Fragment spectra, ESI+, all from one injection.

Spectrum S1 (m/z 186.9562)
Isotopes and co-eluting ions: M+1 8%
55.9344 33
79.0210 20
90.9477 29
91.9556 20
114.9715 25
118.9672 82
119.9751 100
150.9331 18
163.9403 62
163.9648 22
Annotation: Reads as inorganic or metal-containing ion. (p = 0.80). Retention time: 5.4 min. CE 25.

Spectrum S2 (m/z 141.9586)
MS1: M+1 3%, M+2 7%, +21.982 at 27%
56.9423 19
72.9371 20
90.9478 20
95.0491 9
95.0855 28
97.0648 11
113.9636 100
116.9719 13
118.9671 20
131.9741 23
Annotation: Reads as inorganic or metal-containing ion. (p = 0.80). Retention time: 5.4 min. CE 25.

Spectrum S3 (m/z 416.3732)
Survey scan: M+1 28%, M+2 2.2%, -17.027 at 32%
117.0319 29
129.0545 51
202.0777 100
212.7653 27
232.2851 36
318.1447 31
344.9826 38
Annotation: Ion C24H50NO4+, likely [M+NH4]+ of C24H46O4; structure open. Retention time: 5.4 min. CE 25.

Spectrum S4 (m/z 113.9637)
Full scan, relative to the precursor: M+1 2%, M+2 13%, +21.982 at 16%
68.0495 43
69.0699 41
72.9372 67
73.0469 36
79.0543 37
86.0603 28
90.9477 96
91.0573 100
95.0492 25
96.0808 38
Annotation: Formula: undetermined. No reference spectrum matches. Retention time: 5.5 min. CE 25.

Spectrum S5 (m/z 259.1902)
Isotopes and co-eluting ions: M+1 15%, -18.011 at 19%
55.0543 15 C4H7+
57.0700 18 C4H9+
71.0856 25 C5H11+ (loss of C9H16O4)
83.0493 11 C5H7O+ (loss of C9H20O3)
101.0596 86 C5H9O2+ (loss of C9H18O2)
111.0440 88 C6H7O2+ (loss of C8H20O2)
129.0545 100 C6H9O3+ (loss of C8H18O)
130.0580 7
147.0650 59 C6H11O4+ (loss of C8H16)
202.0777 17
Annotation: Likely Mono(2-ethylhexyl) adipate, CCCCC(CC)COC(=O)CCCCC(=O)O or a close isomer (C14H26O4, [M+H]+). Likely class: Fatty Acyls. (p = 0.82). Retention time: 5.5 min. CE 25.
Candidates for C14H26O4 [M+H]+, with the chance of each: Mono(2-ethylhexyl) adipate, CCCCC(CC)COC(=O)CCCCC(=O)O (0.20); Diisobutyl adipate, CC(C)COC(=O)CCCCC(=O)OCC(C)C (0.04); none of these (0.76)

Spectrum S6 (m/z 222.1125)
82.0652 36 C5H8N+ (loss of C7H8O3)
110.0601 57 C6H8NO+ (loss of C6H8O2)
113.0597 21 C6H9O2+ (loss of C6H7NO)
138.0550 83 C7H8NO2+ (loss of C5H8O)
148.1121 57 C10H14N+ (loss of C2H2O3)
176.0705 100 C10H10NO2+ (loss of C2H6O)
194.0811 33 C10H12NO3+ (loss of C2H4)
194.1174 65 C11H16NO2+ (loss of CO)
202.0777 22
204.0658 30
Annotation: Ion C12H16NO3+, likely [M+H]+ of C12H15NO3; structure open. (p = 0.75) The spectrum may be mixed. Retention time: 5.6 min. CE 25.
Candidates for C12H15NO3 [M+H]+, with the chance of each: CCC(C)C1C(=O)OCc2ccc(C=O)n21 (0.23); Cc1ccc(C=O)n1C1C(=O)OC(C)C1C (in silico) (0.03); none of these (0.74)

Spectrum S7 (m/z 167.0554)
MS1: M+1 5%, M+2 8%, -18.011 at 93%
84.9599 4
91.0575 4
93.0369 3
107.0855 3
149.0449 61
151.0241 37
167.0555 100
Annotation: Reads as siloxane background ion. A better scan would help confirm this. (p = 0.93). Retention time: 5.7 min. CE 25.

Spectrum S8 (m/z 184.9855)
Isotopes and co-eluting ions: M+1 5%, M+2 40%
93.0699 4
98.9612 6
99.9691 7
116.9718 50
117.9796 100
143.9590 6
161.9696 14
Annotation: Reads as inorganic or metal-containing ion. (p = 0.80). Retention time: 5.7 min. CE 25.

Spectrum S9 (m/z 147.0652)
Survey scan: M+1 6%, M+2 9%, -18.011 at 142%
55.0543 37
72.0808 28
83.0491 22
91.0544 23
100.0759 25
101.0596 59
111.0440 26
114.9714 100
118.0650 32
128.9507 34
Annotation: Ion formula C6H11O4+; adduct and structure open. Much of the strong signal is not assigned to this ion. Retention time: 5.8 min. CE 25.

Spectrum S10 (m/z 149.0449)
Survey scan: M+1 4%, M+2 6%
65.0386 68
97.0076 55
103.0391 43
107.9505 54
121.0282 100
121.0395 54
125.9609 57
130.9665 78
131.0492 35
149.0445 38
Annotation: Best ion formula, uncertain: C5H9O5+. May be an in-source fragment. Retention time: 5.8 min. CE 25.

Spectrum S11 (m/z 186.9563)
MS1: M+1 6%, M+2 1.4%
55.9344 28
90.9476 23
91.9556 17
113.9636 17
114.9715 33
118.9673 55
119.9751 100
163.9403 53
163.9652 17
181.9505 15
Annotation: Reads as inorganic or metal-containing ion. (p = 0.80). Retention time: 5.9 min. CE 25.

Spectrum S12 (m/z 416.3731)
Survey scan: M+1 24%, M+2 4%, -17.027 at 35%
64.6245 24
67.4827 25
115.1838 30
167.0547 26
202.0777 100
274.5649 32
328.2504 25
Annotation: Best ion formula, uncertain: C24H50NO4+. Much of the strong signal is not assigned to this ion. Retention time: 6.0 min. CE 25.

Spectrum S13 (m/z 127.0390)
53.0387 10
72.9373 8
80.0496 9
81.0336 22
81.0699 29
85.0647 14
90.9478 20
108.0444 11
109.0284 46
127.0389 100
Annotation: Ion formula C6H7O3+; adduct and structure open. The spectrum may be mixed. Retention time: 6.0 min. CE 25.

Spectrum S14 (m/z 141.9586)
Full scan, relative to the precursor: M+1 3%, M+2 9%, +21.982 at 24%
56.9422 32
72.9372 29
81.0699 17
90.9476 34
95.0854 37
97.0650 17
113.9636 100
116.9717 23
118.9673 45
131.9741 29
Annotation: Reads as inorganic or metal-containing ion. (p = 0.80). Retention time: 6.0 min. CE 25.

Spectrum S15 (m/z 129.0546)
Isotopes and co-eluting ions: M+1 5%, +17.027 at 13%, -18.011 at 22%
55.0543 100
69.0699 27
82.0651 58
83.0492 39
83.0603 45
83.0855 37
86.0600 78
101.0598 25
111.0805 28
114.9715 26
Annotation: Neutral losses: CO to 101.0598, CH2O2 to 83.0492, C2H2O3 to 55.0543. Small ions: 101.0598 C5H9O2+, 83.0603 C4H7N2+, 83.0492 C5H7O+, 69.0699 C5H9+, 55.0543 C4H7+. Formula: undetermined. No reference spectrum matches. Retention time: 6.0 min. CE 25.

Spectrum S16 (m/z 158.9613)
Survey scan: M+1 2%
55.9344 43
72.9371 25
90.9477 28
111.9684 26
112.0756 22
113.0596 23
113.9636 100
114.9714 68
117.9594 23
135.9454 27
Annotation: Reads as inorganic or metal-containing ion. (p = 0.80). Retention time: 6.0 min. CE 25.

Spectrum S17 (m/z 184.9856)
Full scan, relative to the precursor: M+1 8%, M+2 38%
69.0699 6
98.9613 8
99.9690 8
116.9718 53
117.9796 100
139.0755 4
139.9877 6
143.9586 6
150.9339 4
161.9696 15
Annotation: Reads as inorganic or metal-containing ion. (p = 0.80). Retention time: 6.1 min. CE 25.

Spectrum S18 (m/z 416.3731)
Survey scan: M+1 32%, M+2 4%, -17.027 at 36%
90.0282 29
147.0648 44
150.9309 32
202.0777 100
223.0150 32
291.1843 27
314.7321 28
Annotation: Best ion formula, uncertain: C24H50NO4+. Much of the strong signal is not assigned to this ion. Retention time: 6.1 min. CE 25.

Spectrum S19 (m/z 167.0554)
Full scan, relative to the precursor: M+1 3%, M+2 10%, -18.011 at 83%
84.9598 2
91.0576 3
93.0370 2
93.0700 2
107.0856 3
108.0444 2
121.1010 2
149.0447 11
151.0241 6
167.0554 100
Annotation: Reads as siloxane background ion. (p = 0.95). Retention time: 6.1 min. CE 25.

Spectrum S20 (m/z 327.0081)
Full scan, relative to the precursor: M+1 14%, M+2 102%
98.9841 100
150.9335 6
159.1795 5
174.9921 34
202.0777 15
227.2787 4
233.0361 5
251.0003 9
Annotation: Best ion formula, uncertain: C9H19Cl3O4P+. (p = 0.80). Retention time: 6.3 min. CE 25.
Candidates for C9H18Cl3O4P [M+H]+, with the chance of each: Tris(2-chloropropyl) phosphate, CC(Cl)COP(=O)(OCC(C)Cl)OCC(C)Cl (0.21); Tris(1-chloro-2-propyl)phosphate, CC(CCl)OP(=O)(OC(C)CCl)OC(C)CCl (0.17); bis(1-chloropropan-2-yl) 2-chloropropyl phosphate, CC(Cl)COP(=O)(OC(C)CCl)OC(C)CCl (0.06); 1-chloropropan-2-yl bis(2-chloropropyl) phosphate, CC(Cl)COP(=O)(OCC(C)Cl)OC(C)CCl (0.04); Tris(3-chloropropyl) phosphate, O=P(OCCCCl)(OCCCCl)OCCCCl (0.04); none of these (0.48)

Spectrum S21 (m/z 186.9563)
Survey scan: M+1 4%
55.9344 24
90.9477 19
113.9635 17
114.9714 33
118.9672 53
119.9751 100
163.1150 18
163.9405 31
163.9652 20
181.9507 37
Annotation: Reads as inorganic or metal-containing ion. (p = 0.80). Retention time: 6.3 min. CE 25.

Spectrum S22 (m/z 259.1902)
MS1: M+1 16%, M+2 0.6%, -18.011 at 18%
55.0543 16 C4H7+
57.0699 15 C4H9+
71.0855 19 C5H11+ (loss of C9H16O4)
83.0491 10 C5H7O+ (loss of C9H20O3)
101.0596 83 C5H9O2+ (loss of C9H18O2)
111.0440 87 C6H7O2+ (loss of C8H20O2)
129.0546 100 C6H9O3+ (loss of C8H18O)
147.0651 64 C6H11O4+ (loss of C8H16)
150.9265 6
202.0777 17
Annotation: Likely Mono(2-ethylhexyl) adipate, CCCCC(CC)COC(=O)CCCCC(=O)O or a close isomer (C14H26O4, [M+H]+). Likely class: Fatty Acyls. (p = 0.82). Retention time: 6.3 min. CE 25.
Candidates for C14H26O4 [M+H]+, with the chance of each: Mono(2-ethylhexyl) adipate, CCCCC(CC)COC(=O)CCCCC(=O)O (0.20); Diisobutyl adipate, CC(C)COC(=O)CCCCC(=O)OCC(C)C (0.04); none of these (0.76)

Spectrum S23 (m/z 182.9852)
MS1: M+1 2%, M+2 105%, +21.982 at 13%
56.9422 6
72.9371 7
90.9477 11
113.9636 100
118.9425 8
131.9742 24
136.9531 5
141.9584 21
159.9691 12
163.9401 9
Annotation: Reads as inorganic or metal-containing ion. (p = 0.80). Retention time: 6.3 min. CE 25.

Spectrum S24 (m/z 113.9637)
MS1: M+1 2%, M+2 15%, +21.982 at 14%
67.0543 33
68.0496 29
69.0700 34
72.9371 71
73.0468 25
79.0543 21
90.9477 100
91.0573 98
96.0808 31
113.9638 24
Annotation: Formula: undetermined. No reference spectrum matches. Retention time: 6.4 min. CE 25.

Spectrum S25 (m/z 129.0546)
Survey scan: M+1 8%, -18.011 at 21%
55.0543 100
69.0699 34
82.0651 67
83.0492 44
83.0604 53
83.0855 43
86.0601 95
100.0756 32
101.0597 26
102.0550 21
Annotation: Neutral losses: CO to 101.0597, CH2O2 to 83.0492, C2H2O3 to 55.0543. Small ions: 101.0597 C5H9O2+, 83.0604 C4H7N2+, 83.0492 C5H7O+, 69.0699 C5H9+, 55.0543 C4H7+. Formula: undetermined. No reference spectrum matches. Retention time: 6.5 min. CE 25.

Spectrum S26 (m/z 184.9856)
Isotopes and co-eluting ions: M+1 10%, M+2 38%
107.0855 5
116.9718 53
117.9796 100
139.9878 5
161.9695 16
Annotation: Reads as inorganic or metal-containing ion. (p = 0.80). Retention time: 6.5 min. CE 25.

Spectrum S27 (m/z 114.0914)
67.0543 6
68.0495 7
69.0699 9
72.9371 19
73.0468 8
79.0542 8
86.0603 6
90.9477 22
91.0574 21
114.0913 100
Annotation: Ion C6H12NO+, likely [M+H]+ of C6H11NO; structure open. The spectrum may be mixed. Retention time: 6.5 min. CE 25.

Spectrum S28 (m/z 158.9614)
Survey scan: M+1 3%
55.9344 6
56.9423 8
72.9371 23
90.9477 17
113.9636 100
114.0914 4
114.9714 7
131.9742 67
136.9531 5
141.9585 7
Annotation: Reads as inorganic or metal-containing ion. (p = 0.80). Retention time: 6.6 min. CE 25.

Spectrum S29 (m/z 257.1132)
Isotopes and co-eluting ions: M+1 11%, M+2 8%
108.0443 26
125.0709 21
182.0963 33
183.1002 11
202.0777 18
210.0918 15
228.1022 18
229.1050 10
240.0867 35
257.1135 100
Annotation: Tentatively 1-(beta-Ribofuranosyl)-1,4-dihydronicotinamide, NC(=O)C1=CN(C2OC(CO)C(O)C2O)C=CC1 (C11H16N2O5, [M+H]+). Retention time: 6.7 min. CE 25.

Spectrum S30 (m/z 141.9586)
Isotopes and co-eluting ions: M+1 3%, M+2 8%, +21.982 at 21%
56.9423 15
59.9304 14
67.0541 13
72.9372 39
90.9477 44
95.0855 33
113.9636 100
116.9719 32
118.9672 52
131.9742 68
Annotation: Reads as inorganic or metal-containing ion. (p = 0.80). Retention time: 6.7 min. CE 25.

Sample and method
Sample origin: Homo sapiens
Mass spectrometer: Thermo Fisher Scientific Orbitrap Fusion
This injection: material: infant stool; clinical group: maternal vitamin D deficient (25-D <20 ng/mL); extract: methanol; chromatography: Reversed phase; Phenomenex Luna C18 (100 mm x 1 mm, 3-micron, 100 angstrom Pore); vitamin d status: Low; sample source: Infant Stool MS Ionization
Title: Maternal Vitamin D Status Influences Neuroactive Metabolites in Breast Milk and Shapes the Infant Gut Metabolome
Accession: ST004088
